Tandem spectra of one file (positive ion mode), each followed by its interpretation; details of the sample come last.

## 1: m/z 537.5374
537.540;38(C34H69N2O2+ (precursor)) 300.309;46 299.306;242(C18H39N2O+) 283.284;229 282.280;999(C18H36NO+) 281.297;125(C18H37N2+)
Tentatively N-[2-(hexadecanoylamino)ethyl]hexadecanamide, CCCCCCCCCCCCCCCC(=O)NCCNC(=O)CCCCCCCCCCCCCCC or a related isomer (C34H68N2O2, [M+H]+). tR 11.9 min.
Candidates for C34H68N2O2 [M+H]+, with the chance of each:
N-[2-(hexadecanoylamino)ethyl]hexadecanamide, CCCCCCCCCCCCCCCC(=O)NCCNC(=O)CCCCCCCCCCCCCCC 68%
other 32%

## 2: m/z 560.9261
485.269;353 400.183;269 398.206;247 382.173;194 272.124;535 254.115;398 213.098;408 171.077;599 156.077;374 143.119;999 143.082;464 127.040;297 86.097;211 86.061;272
By mass alone: 143.119 C7H15N2O+, 127.040 C6H7O3+, 86.097 C5H12N+, 86.061 C4H8NO+. Often a marker: 86.097 (leucine or isoleucine immonium); isomers are possible. Formula: undetermined. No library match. tR 3.1 min.

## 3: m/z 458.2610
286.132;54 190.088;96 189.087;999(C7H13N2O4+) 173.091;108 171.080;72 157.096;111 129.101;61 86.097;120(C5H12N+) 86.061;118(C4H8NO+)
C20H36N5O7+; most likely C20H35N5O7 as [M+H]+. No structure assigned. This scan alone may not settle the call. tR 2.7 min.

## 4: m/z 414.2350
353.177;98 245.132;102 244.128;472 226.120;107(C10H16N3O3+) 187.107;999 173.092;222(C7H13N2O3+) 171.112;142(C8H15N2O2+) 156.085;125 155.082;579(C7H11N2O2+) 143.118;438(C7H15N2O+) 127.087;757(C6H11N2O+) 116.071;87(C5H10NO2+) 72.082;150(C4H10N+) 70.067;160
[M+H]+ of C18H31N5O6; probably CC(N)C(=O)NC(C(=O)NCC(=O)N1CCCC1C(=O)NC(C)C(=O)O)C(C)C or a near isomer. Likely class: Polypeptides. tR 0.8 min.
Candidates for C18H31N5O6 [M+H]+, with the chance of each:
CC(N)C(=O)NC(C(=O)NCC(=O)N1CCCC1C(=O)NC(C)C(=O)O)C(C)C 71%
other 29%

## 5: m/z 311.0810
311.081;179(C12H15N4O4S+ (precursor)) 245.102;107 218.022;86(C6H8N3O4S+ (piece *S(=O)(=O)Nc1cc(OC)nc(OC)n1)) 173.060;64 157.079;79 157.014;31 156.077;999(C6H10N3O2+ (piece *Nc1cc(OC)nc(OC)n1)) 156.012;291(C6H6NO2S+ (piece *S(=O)(=O)c1ccc(N)cc1)) 155.070;83(C8H11O3+) 154.061;102(C6H8N3O2+ (piece *Nc1cc(OC)nc(OC)n1)) 141.052;38 127.049;36 108.045;341(C6H6NO+) 92.051;71
Likely Sulfadimethoxine, COc1cc(NS(=O)(=O)c2ccc(N)cc2)nc(OC)n1 (C12H14N4O4S, [M+H]+). tR 4.3 min.
Candidates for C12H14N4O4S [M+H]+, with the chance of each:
Sulfadimethoxine, COc1cc(NS(=O)(=O)c2ccc(N)cc2)nc(OC)n1 79%
sulphamoprine, COc1cc(OC)nc(NS(=O)(=O)c2ccc(N)cc2)n1 9%
Sulfadoxine, COc1ncnc(NS(=O)(=O)c2ccc(N)cc2)c1OC 5%
other 7%

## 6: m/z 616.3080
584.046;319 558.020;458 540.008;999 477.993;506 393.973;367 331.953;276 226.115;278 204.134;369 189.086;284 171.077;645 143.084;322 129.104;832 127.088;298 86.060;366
Best ion formula, uncertain: C29H42N7O8+. This scan alone may not settle the call. tR 3.0 min.

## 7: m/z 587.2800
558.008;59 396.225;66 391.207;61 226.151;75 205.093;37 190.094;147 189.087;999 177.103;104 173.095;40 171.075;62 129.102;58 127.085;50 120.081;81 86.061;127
By mass alone: 120.081 C8H10N+, 86.061 C4H8NO+. Formula: undetermined. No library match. tR 3.0 min.

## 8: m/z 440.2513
440.250;48(C20H34N5O6+ (precursor)) 325.188;127(C15H25N4O4+) 297.192;61(C14H25N4O3+) 268.164;118 250.157;88 240.172;118(C12H22N3O2+) 212.104;50 183.151;123 173.092;326(C7H13N2O3+) 156.085;117 155.082;999(C7H11N2O2+) 127.087;680(C6H11N2O+) 116.070;71 70.067;78
Tentatively CC(C)CC(NC(=O)C1CCCN1C(=O)CN)C(=O)NCC(=O)N1CCCC1C(=O)O or a related isomer (C20H33N5O6, [M+H]+). tR 2.9 min.
Candidates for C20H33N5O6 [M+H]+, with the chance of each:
CC(C)CC(NC(=O)C1CCCN1C(=O)CN)C(=O)NCC(=O)N1CCCC1C(=O)O 55%
CCC(C)C(NC(=O)C1CCCN1C(=O)CN)C(=O)NCC(=O)N1CCCC1C(=O)O 14%
other 31%

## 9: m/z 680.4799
678.494;91 677.406;266 664.461;298(C42H65O4P+•) 663.451;776(C42H64O4P+ (NH3 lost)) 609.401;105 608.397;423(C38H57O4P+•) 607.393;793(C38H56O4P+ (C4H11N lost)) 553.337;125 552.333;405 551.335;999 551.272;112 496.271;412 495.267;990(C30H40O4P+) 439.203;350(C26H32O4P+)
Best ion formula, uncertain: C42H67NO4P+. Likely class: Organic phosphoric acids and derivatives. tR 11.8 min.

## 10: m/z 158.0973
158.095;105 156.082;50 144.075;66 143.073;999(C10H9N+•) 142.064;175 130.064;128(C9H8N+ (C2H4 lost)) 129.073;66 117.060;50 115.053;59
Best ion formula, uncertain: C11H12N+. This scan alone may not settle the call. tR 1.9 min.
Candidates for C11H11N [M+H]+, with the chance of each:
2,6-Dimethylquinoline, Cc1ccc2nc(C)ccc2c1 19%
other 81%

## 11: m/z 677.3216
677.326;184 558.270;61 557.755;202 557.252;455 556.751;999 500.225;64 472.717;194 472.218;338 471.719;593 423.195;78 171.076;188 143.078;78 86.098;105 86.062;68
Best ion formula, uncertain: C30H45N8O10+. This scan alone may not settle the call. Some main peaks are unassigned, so the spectrum may be mixed. tR 2.8 min.

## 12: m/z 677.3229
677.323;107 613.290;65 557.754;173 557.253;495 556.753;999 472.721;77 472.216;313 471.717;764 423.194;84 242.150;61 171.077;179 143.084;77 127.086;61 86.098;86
The ion is C30H45N8O10+. This scan alone may not settle the call. Some main peaks are unassigned, so the spectrum may be mixed. tR 2.9 min.

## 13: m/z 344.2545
231.172;85(C11H23N2O3+) 230.155;153(C15H20NO+) 229.155;999(C11H21N2O3+) 199.180;229(C11H23N2O+) 183.150;53(C10H19N2O+) 173.126;34 168.082;33 144.104;79 86.097;863(C5H12N+) 70.067;166 69.072;31
C17H34N3O4+; most likely C17H33N3O4 as [M+H]+. No structure assigned. tR 3.5 min.
Candidates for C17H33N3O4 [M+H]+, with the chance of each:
Leu-Leu-Val, CC(C)CC(N)C(=O)NC(CC(C)C)C(=O)NC(C(=O)O)C(C)C 8%
Ile-Leu-Val, CCC(C)C(N)C(=O)NC(CC(C)C)C(=O)NC(C(=O)O)C(C)C 4%
other 88%

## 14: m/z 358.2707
245.187;114(C12H25N2O3+) 227.177;60(C12H23N2O2+) 200.179;42 199.179;341 87.103;67 86.097;999(C5H12N+)
C18H36N3O4+; most likely C18H35N3O4 as [M+H]+. No structure assigned. tR 3.9 min.
Candidates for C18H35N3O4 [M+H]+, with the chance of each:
Leu-leu-leu, CC(C)CC(N)C(=O)NC(CC(C)C)C(=O)NC(CC(C)C)C(=O)O 15%
Ile-Ile-Ile, CCC(C)C(N)C(=O)NC(C(=O)NC(C(=O)O)C(C)CC)C(C)CC 4%
other 81%

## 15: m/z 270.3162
270.316;999(C18H40N+ (precursor)) 159.194;36 158.190;394(C10H24N+) 156.175;43(C10H22N+)
Likely Dimethyldioctylammonium, CCCCCCCC[N+](C)(C)CCCCCCCC (C18H40N, [M]+). Likely class: Organonitrogen compounds. tR 6.7 min.
Candidates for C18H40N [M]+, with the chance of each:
Dimethyldioctylammonium, CCCCCCCC[N+](C)(C)CCCCCCCC 83%
other 17%

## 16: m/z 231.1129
229.067;56 213.038;57 212.036;290 172.077;53 168.083;375 158.097;999(C11H12N+ (C2H3NO2 lost)) 158.027;131 157.089;166(C11H11N+•) 154.067;90 146.062;68 144.079;69 143.074;237 130.065;229(C9H8N+ indolylmethyl (quinolinium))
Likely Tetrahydroharman-3-carboxylic acid, CC1NC(C(=O)O)Cc2c1[nH]c1ccccc21 (C13H14N2O2, [M+H]+). This scan alone may not settle the call. tR 2.0 min.
Candidates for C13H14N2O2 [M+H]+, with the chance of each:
Tetrahydroharman-3-carboxylic acid, CC1NC(C(=O)O)Cc2c1[nH]c1ccccc21 79%
other 21%

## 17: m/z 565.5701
565.566;85(C36H73N2O2+ (precursor)) 563.380;60 328.334;48 327.337;205(C20H43N2O+) 311.314;224 310.311;753(C20H40NO+) 309.326;161(C20H41N2+) 300.315;90 299.306;295(C18H39N2O+) 283.285;163 282.280;999(C18H36NO+) 281.296;182(C18H37N2+) 176.067;40 158.963;55
Tentatively N-[2-(hexadecanoylamino)ethyl]octadecanamide, CCCCCCCCCCCCCCCCCC(=O)NCCNC(=O)CCCCCCCCCCCCCCC or a related isomer (C36H72N2O2, [M+H]+). tR 13.1 min.
Candidates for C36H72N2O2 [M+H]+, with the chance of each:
N-[2-(hexadecanoylamino)ethyl]octadecanamide, CCCCCCCCCCCCCCCCCC(=O)NCCNC(=O)CCCCCCCCCCCCCCC 55%
other 45%

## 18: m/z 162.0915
156.067;61 155.059;106 145.084;71 144.080;999(C10H10N+ (H2O lost)) 143.073;593(C10H9N+•) 142.067;76 130.065;175(C9H8N+ indolylmethyl (quinolinium)) 128.050;69(C9H6N+ (CH6O lost)) 117.068;232 116.062;67 115.055;303(C9H7+ (CH5NO lost)) 105.072;72 103.055;59(C8H7+ (C2H5NO lost)) 91.056;66
Likely Indole-3-ethanol, OCCc1c[nH]c2ccccc12 (C10H11NO, [M+H]+). tR 3.9 min.
Candidates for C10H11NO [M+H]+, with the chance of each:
Indole-3-ethanol, OCCc1c[nH]c2ccccc12 77%
other 23%

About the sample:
Source given for the study: food metagenome
Acquired on: maXis
Extract: ethanol
Material: food and beverage
Method: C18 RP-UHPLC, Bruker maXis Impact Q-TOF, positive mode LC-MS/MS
Data set: Global Foodomics dataset 3500
Keywords: food
